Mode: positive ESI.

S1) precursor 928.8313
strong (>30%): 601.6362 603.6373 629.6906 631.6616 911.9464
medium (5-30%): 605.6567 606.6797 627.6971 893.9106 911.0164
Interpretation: Ion formula C59H110NO6+; adduct and structure open. This scan alone may not settle the call. It comes off at 1695 s.

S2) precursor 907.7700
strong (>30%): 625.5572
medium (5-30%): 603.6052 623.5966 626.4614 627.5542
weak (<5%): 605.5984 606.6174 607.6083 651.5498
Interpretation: Likely formula C57H104O6 ([M+Na]+, ion C57H104NaO6+). Class: Glycerolipids. This scan alone may not settle the call. It comes off at 1693 s.
Peaks:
- 625.5572 C42H73O3+
- 623.5966 C40H79O4+
- 603.6052 C39H80NaO2+

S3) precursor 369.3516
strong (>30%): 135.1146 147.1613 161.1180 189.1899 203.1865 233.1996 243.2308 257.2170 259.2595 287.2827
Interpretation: Ion formula C27H45+; adduct and structure open. This scan alone may not settle the call. Much of the strong signal is not assigned to this ion. It comes off at 1697 s.

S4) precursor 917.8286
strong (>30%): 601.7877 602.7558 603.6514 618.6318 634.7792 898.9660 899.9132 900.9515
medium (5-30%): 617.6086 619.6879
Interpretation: Ion formula probably C57H109N2O6+. This scan alone may not settle the call. It comes off at 1691 s.

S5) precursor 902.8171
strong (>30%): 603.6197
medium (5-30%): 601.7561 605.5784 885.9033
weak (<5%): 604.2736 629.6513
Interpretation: Ion formula C57H108NO6+; adduct and structure open. This scan alone may not settle the call. It comes off at 1693 s.

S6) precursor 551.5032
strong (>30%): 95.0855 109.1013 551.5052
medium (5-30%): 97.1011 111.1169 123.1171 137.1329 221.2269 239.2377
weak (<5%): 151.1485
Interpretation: Ion formula C35H67O4+; adduct and structure open. Class: Glycerolipids. It comes off at 1691 s.
Peaks:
- 551.5052 C35H67O4+ precursor
- 239.2377 C16H31O+
- 221.2269 C16H29+
- 151.1485 C11H19+
- 137.1329 C10H17+
- 123.1171 C9H15+
- 111.1169 C8H15+
- 109.1013 C8H13+
- 97.1011 C7H13+
- 95.0855 C7H11+

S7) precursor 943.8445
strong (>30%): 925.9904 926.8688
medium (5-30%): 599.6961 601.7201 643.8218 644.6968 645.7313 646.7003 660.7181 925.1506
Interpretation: Ion formula probably C59H111N2O6+. Another ion of the same compound would help confirm this. It comes off at 1695 s.

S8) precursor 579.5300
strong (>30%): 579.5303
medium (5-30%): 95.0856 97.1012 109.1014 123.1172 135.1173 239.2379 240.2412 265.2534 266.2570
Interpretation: Fragments with one fitting formula: 135.1173 C10H15+, 123.1172 C9H15+, 109.1014 C8H13+, 97.1012 C7H13+, 95.0856 C7H11+. It comes off at 1696 s.

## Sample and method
Organism: Homo sapiens
Acquired on: LTQ Velos ETD
Material: blood plasma
Method: LC-MS/MS lipidomics, positive mode
Project: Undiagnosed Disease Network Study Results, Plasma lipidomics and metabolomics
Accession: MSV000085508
